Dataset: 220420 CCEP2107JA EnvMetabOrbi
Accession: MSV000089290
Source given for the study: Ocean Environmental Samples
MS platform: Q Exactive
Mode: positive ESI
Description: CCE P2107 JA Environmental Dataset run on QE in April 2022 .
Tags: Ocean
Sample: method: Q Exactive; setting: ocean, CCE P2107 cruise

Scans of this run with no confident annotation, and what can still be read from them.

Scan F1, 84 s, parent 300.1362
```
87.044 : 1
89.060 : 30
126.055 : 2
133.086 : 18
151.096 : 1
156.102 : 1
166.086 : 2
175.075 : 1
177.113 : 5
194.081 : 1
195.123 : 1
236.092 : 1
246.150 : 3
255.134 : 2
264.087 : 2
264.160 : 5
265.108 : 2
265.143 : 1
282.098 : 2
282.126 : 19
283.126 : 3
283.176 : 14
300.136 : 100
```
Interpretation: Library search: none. Tentative formulas, best first: C14H23NO4P+ (score 0.91, explains 58%). If right, neutral C14H22NO4P, [M+H]+. Precursor loses H2O to 282.126. Small ions: 133.086 C6H13O3+, 126.055 C6H8NO2+, 89.060 C4H9O2+. Commonly read as 133.086 (polyethylene glycol unit), 89.060 (polyethylene glycol unit), though other structures fit.

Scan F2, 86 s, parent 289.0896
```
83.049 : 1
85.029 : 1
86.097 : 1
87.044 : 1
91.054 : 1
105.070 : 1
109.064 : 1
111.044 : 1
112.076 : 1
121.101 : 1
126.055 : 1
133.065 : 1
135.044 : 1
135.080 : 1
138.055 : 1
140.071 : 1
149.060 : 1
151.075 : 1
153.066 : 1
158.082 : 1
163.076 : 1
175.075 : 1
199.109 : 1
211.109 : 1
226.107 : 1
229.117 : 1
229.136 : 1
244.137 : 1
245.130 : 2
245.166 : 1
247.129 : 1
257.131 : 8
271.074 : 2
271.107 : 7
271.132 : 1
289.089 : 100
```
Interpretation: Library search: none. No confident formula. Small ions: 111.044 C6H7O2+, 105.070 C8H9+, 83.049 C5H7O+.

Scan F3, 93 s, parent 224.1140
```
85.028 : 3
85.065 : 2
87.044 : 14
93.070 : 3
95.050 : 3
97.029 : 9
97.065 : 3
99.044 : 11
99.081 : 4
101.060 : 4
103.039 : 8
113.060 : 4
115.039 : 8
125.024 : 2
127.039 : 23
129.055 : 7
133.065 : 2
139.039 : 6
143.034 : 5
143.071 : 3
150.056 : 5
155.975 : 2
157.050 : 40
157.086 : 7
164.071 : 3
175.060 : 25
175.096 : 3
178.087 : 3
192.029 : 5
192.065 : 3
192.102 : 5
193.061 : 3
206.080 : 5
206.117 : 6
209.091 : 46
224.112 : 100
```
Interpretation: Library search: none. No confident formula. Small ions: 157.086 C8H13O3+, 103.039 C4H7O3+, 87.044 C4H7O2+.

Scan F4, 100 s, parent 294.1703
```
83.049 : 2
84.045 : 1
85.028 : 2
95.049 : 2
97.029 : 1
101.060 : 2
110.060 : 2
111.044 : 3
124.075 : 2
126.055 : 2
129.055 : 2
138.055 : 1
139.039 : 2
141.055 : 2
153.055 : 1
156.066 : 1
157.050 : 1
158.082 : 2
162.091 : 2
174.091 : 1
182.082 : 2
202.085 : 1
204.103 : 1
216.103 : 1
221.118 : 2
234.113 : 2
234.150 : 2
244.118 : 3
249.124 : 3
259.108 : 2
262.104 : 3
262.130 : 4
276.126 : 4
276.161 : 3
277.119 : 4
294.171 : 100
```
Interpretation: Peaks explained: 126.055 C6H8NO2+, 111.044 C6H7O2+, 101.060 C5H9O2+, 83.049 C5H7O+. Ion formula probably C16H24NO4+.

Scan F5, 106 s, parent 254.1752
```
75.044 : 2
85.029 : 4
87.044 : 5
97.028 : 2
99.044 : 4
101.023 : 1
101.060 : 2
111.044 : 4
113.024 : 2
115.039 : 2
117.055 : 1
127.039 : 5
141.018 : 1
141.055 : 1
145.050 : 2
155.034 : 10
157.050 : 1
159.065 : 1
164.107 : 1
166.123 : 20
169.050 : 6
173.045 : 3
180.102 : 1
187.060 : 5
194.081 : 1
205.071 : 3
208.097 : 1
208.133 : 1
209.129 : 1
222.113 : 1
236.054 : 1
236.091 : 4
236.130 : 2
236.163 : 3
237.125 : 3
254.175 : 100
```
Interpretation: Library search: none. No confident formula. Small ions: 166.123 C10H16NO+, 127.039 C6H7O3+, 87.044 C4H7O2+.

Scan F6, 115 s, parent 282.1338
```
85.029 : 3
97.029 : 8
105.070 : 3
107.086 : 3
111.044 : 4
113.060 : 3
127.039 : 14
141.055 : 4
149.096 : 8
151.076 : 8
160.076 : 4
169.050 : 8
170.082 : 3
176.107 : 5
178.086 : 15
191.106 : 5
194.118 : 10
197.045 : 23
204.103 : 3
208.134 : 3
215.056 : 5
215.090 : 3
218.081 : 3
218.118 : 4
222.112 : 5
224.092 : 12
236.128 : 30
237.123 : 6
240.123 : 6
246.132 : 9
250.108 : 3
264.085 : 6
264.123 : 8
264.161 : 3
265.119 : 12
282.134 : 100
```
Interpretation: Fragment formulas: 236.128 C13H18NO3+, 224.092 C11H14NO4+, 197.045 C9H9O5+, 194.118 C11H16NO2+, 178.086 C10H12NO2+, 127.039 C6H7O3+. Likely CC(=O)CC(C)NC(Cc1ccc(O)c(O)c1)C(=O)O or a close isomer (C14H19NO5, [M+H]+).

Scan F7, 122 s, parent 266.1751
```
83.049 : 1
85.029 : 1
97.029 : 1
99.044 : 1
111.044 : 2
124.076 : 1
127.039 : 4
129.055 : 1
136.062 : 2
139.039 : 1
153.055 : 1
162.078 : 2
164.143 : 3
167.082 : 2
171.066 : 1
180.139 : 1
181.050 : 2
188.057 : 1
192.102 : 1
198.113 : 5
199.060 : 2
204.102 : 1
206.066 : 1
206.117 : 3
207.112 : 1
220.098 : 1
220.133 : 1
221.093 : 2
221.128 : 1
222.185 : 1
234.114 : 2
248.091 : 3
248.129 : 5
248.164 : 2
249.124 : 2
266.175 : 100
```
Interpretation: The ion is C15H24NO3+.

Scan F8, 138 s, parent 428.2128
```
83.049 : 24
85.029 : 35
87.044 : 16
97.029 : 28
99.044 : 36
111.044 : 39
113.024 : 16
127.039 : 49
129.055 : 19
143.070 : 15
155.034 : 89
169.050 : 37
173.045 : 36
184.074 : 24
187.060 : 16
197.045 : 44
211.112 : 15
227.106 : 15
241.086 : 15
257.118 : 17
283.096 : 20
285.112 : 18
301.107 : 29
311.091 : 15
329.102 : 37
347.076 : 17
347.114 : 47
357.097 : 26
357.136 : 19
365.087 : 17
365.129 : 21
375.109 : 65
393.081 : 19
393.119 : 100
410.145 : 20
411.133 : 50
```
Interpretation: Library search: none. No confident formula. Small ions: 155.034 C7H7O4+, 127.039 C6H7O3+, 111.044 C6H7O2+.

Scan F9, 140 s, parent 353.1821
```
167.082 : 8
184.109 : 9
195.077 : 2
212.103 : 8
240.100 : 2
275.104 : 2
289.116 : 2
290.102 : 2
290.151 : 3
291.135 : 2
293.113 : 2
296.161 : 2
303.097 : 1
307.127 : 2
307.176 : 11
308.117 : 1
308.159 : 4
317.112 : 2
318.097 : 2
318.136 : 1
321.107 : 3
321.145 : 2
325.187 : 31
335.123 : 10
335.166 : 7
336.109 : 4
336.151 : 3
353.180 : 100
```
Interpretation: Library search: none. No confident formula. Precursor loses CO to 325.187, CH2O2 to 307.176. Small ions: 167.082 C8H11N2O2+.

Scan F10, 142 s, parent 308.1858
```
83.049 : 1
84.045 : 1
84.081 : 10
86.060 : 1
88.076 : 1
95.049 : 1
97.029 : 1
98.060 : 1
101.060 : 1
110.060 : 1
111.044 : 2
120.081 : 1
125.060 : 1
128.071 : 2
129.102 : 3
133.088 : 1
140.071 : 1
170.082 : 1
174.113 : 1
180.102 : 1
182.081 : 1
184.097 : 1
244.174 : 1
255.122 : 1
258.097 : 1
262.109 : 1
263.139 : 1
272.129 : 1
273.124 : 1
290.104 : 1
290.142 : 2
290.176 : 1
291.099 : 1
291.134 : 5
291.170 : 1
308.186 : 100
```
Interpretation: Ion formula probably C17H26NO4+.

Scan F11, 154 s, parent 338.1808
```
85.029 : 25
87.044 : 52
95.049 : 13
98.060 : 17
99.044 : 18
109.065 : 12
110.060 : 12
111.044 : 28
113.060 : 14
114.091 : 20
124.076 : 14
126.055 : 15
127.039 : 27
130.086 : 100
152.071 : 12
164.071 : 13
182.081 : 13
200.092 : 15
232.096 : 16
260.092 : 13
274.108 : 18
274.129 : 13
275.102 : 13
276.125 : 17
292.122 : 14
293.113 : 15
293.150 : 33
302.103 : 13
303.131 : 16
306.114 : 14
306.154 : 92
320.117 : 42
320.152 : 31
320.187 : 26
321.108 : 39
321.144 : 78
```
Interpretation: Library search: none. No confident formula. Precursor loses CH4O to 306.154. Small ions: 130.086 C6H12NO2+, 111.044 C6H7O2+, 87.044 C4H7O2+.

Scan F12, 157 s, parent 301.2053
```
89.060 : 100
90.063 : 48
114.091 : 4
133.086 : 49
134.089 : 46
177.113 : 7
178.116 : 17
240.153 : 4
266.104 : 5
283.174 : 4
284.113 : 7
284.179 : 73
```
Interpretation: The ion is C12H30NO7+. What was isolated is the M+1 isotope of that ion.

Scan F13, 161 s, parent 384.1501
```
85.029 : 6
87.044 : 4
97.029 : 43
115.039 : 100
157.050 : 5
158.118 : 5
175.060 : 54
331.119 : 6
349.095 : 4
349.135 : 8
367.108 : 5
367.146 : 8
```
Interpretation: Ion formula probably C14H26NO11+.
Chance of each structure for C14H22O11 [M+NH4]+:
- CC(=O)C1OC(OC2C(C(=O)O)OC(C)C(O)C2O)C(O)C(O)C1O: 0.07
- COC1C(C=O)OC(OC2C(C(=O)O)OC(C)C(O)C2O)C(O)C1O: 0.05
- other: 0.88

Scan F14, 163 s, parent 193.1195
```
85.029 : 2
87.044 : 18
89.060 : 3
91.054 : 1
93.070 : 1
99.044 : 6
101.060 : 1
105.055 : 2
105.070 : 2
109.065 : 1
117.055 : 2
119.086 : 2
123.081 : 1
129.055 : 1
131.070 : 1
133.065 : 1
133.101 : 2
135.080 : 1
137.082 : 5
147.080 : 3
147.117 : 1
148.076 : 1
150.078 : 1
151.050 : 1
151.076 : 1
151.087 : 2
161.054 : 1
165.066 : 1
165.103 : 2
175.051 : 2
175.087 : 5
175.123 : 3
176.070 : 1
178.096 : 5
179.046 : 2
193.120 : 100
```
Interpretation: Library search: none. No confident formula. Small ions: 137.082 C6H9N4+, 99.044 C5H7O2+, 87.044 C4H7O2+.

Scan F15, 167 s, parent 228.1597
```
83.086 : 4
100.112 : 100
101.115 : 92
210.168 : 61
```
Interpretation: Peaks explained: 100.112 C6H14N+, 83.086 C6H11+. The ion is C12H22NO3+.

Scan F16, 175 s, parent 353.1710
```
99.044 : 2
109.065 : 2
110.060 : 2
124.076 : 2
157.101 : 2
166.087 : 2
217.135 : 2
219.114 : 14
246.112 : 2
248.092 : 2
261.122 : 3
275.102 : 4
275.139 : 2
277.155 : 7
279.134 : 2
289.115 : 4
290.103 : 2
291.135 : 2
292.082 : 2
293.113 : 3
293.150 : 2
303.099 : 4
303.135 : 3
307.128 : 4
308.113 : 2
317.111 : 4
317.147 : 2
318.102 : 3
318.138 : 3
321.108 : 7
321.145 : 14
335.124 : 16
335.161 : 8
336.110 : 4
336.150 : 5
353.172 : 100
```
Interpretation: Ion formula probably C17H25N2O6+. Another ion of the same compound would help confirm this.
